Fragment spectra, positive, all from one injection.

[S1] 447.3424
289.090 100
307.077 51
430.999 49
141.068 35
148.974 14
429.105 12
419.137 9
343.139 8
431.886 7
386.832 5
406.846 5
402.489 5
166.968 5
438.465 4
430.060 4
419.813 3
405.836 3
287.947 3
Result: Best ion formula, uncertain: C28H47O4+. Much of the strong signal is not assigned to this ion. Observed at 1.4 min.

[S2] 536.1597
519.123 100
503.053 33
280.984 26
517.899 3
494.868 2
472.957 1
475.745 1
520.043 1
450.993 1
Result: Reads as siloxane background ion. This scan alone may not settle the call. Observed at 1.5 min.

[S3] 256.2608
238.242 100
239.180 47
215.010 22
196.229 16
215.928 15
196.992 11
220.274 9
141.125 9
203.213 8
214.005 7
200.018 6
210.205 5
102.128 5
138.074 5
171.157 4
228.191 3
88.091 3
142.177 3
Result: Best ion formula, uncertain: C16H34NO+. This scan alone may not settle the call. Much of the strong signal is not assigned to this ion. Observed at 1.5 min.

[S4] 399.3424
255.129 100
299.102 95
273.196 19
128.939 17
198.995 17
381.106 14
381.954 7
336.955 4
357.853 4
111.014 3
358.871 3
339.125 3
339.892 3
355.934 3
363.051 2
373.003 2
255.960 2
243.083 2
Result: Composition C24H47O4+; not identified further. This scan alone may not settle the call. Much of the strong signal is not assigned to this ion. Observed at 1.5 min.

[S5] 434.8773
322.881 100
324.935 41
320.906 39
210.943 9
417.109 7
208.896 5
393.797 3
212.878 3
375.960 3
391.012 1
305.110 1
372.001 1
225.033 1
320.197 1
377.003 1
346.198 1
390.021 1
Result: Reads as inorganic or metal-containing ion. Observed at 1.6 min.

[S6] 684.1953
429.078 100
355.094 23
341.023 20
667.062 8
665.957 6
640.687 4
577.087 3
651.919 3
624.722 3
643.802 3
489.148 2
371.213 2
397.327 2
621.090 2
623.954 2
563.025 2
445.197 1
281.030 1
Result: Reads as siloxane background ion. This scan alone may not settle the call. Observed at 1.6 min.

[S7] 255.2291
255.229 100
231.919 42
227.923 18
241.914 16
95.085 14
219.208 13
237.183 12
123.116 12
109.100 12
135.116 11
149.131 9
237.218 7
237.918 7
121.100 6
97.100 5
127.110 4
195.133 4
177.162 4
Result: Best ion formula, uncertain: C16H31O2+. Observed at 1.6 min.

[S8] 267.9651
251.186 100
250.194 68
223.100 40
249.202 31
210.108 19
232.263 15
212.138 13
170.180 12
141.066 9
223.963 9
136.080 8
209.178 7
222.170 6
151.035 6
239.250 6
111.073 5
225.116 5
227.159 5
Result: Reads as inorganic or metal-containing ion. This scan alone may not settle the call. Observed at 1.7 min.

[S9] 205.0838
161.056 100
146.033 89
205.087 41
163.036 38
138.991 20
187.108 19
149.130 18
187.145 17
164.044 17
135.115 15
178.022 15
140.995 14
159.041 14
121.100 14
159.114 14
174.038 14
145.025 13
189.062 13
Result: Reads as inorganic or metal-containing ion. This scan alone may not settle the call. Observed at 1.7 min.

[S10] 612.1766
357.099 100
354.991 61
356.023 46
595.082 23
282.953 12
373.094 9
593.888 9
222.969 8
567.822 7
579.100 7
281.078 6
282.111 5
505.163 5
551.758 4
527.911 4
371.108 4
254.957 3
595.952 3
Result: Reads as siloxane background ion. This scan alone may not settle the call. Observed at 1.8 min.

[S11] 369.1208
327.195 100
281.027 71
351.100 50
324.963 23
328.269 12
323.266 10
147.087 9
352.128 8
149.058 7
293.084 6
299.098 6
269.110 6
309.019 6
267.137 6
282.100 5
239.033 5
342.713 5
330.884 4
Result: Best ion formula, uncertain: C21H22O4P+. This scan alone may not settle the call. Much of the strong signal is not assigned to this ion. Observed at 1.9 min.

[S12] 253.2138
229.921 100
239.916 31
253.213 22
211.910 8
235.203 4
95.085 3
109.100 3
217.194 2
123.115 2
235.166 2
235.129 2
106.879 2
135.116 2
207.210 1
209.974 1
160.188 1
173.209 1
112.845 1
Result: Best ion formula, uncertain: C16H29O2+. This spectrum alone may not be enough to confirm it. Much of the strong signal is not assigned to this ion. Observed at 2.0 min.

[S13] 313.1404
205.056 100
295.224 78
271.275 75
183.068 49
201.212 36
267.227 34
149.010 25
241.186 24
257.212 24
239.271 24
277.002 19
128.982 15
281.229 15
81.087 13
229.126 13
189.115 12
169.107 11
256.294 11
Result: Best ion formula, uncertain: C19H21O4+. This scan alone may not settle the call. Much of the strong signal is not assigned to this ion. Observed at 2.1 min.

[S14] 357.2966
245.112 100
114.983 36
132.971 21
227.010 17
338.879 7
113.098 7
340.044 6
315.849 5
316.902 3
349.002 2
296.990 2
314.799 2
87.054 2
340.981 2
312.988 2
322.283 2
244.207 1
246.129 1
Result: Composition C21H41O4+; not identified further. This scan alone may not settle the call. Much of the strong signal is not assigned to this ion. Observed at 2.1 min.

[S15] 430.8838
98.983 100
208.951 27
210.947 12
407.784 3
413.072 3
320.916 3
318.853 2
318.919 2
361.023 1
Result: Reads as inorganic or metal-containing ion. Observed at 2.1 min.

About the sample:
Organism or sample type: Homo sapiens
Acquired on: LTQ Orbitrap Velos
Preparation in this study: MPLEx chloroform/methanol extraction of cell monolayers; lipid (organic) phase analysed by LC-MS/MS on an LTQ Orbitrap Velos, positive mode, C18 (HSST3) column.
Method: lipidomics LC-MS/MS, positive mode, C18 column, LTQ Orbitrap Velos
Strain: Calu-3
Material: cultured lung cells, lipid extract
Time: 12 h
Extract: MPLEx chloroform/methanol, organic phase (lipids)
Treatment: pandemic H1N1 influenza virus (Cal04)
Data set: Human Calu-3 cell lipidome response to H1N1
